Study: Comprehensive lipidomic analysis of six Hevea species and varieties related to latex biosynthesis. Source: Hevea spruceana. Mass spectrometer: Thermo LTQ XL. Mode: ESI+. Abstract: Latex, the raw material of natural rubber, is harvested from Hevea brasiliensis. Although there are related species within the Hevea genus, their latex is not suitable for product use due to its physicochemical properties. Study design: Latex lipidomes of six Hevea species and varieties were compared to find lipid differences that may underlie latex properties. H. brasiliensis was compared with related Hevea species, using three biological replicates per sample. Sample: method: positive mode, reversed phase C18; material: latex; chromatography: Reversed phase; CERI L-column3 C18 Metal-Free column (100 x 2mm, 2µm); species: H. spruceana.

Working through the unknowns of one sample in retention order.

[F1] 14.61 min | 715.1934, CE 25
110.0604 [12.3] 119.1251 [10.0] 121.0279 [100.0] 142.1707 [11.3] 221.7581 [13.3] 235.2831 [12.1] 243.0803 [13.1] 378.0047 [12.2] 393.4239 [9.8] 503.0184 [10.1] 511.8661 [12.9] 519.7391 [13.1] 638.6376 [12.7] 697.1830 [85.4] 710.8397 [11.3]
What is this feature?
No annotation.

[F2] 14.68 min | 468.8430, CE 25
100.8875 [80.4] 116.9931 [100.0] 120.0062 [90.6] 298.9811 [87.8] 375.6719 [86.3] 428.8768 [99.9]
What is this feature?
Likely inorganic or metal-containing ion.

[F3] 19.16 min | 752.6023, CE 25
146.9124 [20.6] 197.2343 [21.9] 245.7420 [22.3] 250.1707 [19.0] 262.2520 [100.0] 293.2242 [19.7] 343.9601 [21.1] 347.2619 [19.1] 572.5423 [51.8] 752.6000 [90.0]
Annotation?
Likely the lipid HexCer 38:3;O2 (C44H81NO8, [M+H]+).
